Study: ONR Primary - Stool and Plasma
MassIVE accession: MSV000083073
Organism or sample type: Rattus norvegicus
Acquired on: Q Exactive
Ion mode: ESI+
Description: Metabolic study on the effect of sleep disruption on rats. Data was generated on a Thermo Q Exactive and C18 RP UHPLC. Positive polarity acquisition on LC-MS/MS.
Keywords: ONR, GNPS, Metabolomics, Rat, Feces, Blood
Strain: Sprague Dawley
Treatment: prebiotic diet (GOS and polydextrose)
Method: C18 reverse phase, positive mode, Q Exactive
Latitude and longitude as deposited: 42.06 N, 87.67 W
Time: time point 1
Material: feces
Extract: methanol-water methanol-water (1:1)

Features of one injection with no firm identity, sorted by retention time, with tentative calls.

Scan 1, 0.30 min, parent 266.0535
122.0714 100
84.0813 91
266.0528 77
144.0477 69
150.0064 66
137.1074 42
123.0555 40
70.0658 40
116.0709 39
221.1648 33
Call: Tentatively Deoxycytidine, N=c1ccn(C2CC(O)C(CO)O2)c(O)n1 (C9H13N3O4, [M+K]+). Estimated probability 0.58.
Chance of each structure for C9H13N3O4 [M+K]+: 0.58 Deoxycytidine, N=c1ccn(C2CC(O)C(CO)O2)c(O)n1; 0.42 not listed
Peaks: 70.0658: C4H8N+; 84.0813: C5H10N+; 116.0709: C5H10NO2+; 122.0714: C6H8N3+; 123.0555: C6H7N2O+; 137.1074: C8H13N2+; 150.0064: C4H5KN3O+; 266.0528: precursor

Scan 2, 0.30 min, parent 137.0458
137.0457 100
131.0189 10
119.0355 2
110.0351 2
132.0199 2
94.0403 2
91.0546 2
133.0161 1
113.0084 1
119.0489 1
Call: Ion C5H5N4O+, likely [M+H]+ of C5H4N4O; structure open.

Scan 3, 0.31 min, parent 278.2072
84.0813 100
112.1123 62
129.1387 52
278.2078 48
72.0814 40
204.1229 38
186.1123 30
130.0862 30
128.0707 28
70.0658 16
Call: Ion C12H28N3O4+, likely [M+H]+ of C12H27N3O4; structure open. Estimated probability 0.73.
Chance of each structure for C12H27N3O4 [M+H]+: 0.07 NCCCNCCCCNCC(=O)C(O)C(O)CO (in silico); 0.05 NCCCNCCCCNC(=O)CC(O)C(O)CO (in silico); 0.88 not listed
Peaks: 70.0658: C4H8N+; 72.0814: C4H10N+; 84.0813: C5H10N+; 112.1123: C7H14N+; 128.0707: C6H10NO2+; 129.1387: C7H17N2+; 130.0862: C6H12NO2+; 186.1123: C9H16NO3+ (loss of C3H12N2O); 204.1229: C9H18NO4+ (loss of C3H10N2); 278.2078: precursor

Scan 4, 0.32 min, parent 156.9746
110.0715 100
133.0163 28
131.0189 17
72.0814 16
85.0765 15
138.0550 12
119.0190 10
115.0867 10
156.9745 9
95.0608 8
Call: No annotation.

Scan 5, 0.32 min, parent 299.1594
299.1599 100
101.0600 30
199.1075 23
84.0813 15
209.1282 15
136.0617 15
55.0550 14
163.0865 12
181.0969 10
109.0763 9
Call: Best ion formula, uncertain: C14H23N2O5+. This spectrum alone may not be enough to confirm it. Estimated probability 0.54.
Peaks: 55.0550: C4H7+; 84.0813: C5H10N+; 101.0600: C5H9O2+; 109.0763: C6H9N2+; 163.0865: C9H11N2O+; 181.0969: C9H13N2O2+; 199.1075: C9H15N2O3+; 209.1282: C11H17N2O2+ (loss of C3H6O3); 299.1599: precursor

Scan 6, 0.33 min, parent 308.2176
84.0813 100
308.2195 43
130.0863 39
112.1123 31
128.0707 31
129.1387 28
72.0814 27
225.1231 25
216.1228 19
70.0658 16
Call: Ion C13H30N3O5+, likely [M+H]+ of C13H29N3O5; structure open. Class: Organooxygen compounds. A better scan would help confirm this. Estimated probability 0.88.
Peaks: 70.0658: C4H8N+; 72.0814: C4H10N+; 84.0813: C5H10N+; 112.1123: C7H14N+; 128.0707: C6H10NO2+; 129.1387: C7H17N2+; 130.0863: C6H12NO2+; 216.1228: C10H18NO4+ (loss of C3H12N2O); 308.2195: precursor

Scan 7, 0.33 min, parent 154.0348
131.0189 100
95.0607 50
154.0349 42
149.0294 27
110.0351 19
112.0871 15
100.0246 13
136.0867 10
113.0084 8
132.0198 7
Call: Fragments with one fitting formula: 110.0351 C4H4N3O+.

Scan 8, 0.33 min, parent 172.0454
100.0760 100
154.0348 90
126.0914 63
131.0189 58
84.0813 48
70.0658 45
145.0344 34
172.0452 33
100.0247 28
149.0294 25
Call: Mass differences fit H2O to 154.0348, HCN to 145.0344.

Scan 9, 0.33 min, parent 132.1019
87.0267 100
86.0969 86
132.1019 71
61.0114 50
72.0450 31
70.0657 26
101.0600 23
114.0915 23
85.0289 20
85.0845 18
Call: Ion C6H14NO2+, likely [M+H]+ of C6H13NO2; structure open. Estimated probability 0.76.
Peaks: 70.0657: C4H8N+ (loss of C2H6O2); 72.0450: C3H6NO+ (loss of C3H8O); 86.0969: C5H12N+ (loss of CH2O2); 101.0600: C5H9O2+ (loss of CH5N); 114.0915: C6H12NO+ (loss of H2O); 132.1019: precursor

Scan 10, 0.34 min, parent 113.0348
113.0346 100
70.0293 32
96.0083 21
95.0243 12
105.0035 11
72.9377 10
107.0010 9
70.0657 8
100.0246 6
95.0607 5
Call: [M+H]+ of C4H4N2O2, probably Uracil, O=c1cc[nH]c(=O)[nH]1. Estimated probability 0.75.
Chance of each structure for C4H4N2O2 [M+H]+: 0.75 Uracil, O=c1cc[nH]c(=O)[nH]1; 0.25 not listed
Peaks: 70.0293: C3H4NO+ (loss of HNCO); 95.0243: C4H3N2O+ (loss of H2O); 96.0083: C4H2NO2+ (loss of NH3); 113.0346: precursor

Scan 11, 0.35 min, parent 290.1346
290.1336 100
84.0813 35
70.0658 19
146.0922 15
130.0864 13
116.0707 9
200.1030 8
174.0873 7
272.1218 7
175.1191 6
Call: Best ion formula, uncertain: C11H20N3O6+. A better scan would help confirm this. Estimated probability 0.75.
Peaks: 70.0658: C4H8N+; 84.0813: C5H10N+; 116.0707: C5H10NO2+; 130.0864: C6H12NO2+; 146.0922: C5H12N3O2+; 174.0873: C6H12N3O3+; 200.1030: C8H14N3O3+ (loss of C3H6O3); 290.1336: precursor

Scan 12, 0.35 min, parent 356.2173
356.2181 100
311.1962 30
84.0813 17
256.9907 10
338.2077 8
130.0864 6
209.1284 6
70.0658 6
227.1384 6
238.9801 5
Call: Ion C17H30N3O5+, likely [M+H]+ of C17H29N3O5; structure open. Estimated probability 0.77.
Chance of each structure for C17H29N3O5 [M+H]+: 0.15 NC(CCCCN=C1CNCC(CC=CCC(=O)O)C1CO)C(=O)O (in silico); 0.85 not listed
Peaks: 70.0658: C4H8N+; 84.0813: C5H10N+; 130.0864: C6H12NO2+; 209.1284: C11H17N2O2+; 227.1384: C11H19N2O3+; 311.1962: C16H27N2O4+ (loss of CH3NO); 338.2077: C17H28N3O4+ (loss of H2O); 356.2181: precursor

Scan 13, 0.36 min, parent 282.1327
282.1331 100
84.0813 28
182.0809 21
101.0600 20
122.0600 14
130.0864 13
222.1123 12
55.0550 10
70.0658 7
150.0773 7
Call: Best ion formula, uncertain: C14H20NO5+. A better scan would help confirm this. Estimated probability 0.65.
Peaks: 55.0550: C4H7+; 70.0658: C4H8N+; 84.0813: C5H10N+; 101.0600: C5H9O2+; 122.0600: C7H8NO+; 130.0864: C6H12NO2+; 182.0809: C9H12NO3+; 222.1123: C12H16NO3+ (loss of C2H4O2); 282.1331: precursor

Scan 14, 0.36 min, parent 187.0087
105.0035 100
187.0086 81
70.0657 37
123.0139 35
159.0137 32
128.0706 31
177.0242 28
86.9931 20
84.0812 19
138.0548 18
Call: Mass differences fit CO to 159.0137.

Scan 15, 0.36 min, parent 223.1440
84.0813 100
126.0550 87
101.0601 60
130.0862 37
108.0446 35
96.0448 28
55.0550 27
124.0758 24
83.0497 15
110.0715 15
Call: Best ion formula, uncertain: C12H19N2O2+. Estimated probability 0.69.
Peaks: 55.0550: C4H7+; 83.0497: C5H7O+; 84.0813: C5H10N+; 96.0448: C5H6NO+; 101.0601: C5H9O2+; 108.0446: C6H6NO+; 124.0758: C7H10NO+ (loss of C5H9NO); 126.0550: C6H8NO2+ (loss of C6H11N); 130.0862: C6H12NO2+ (loss of C6H7N)
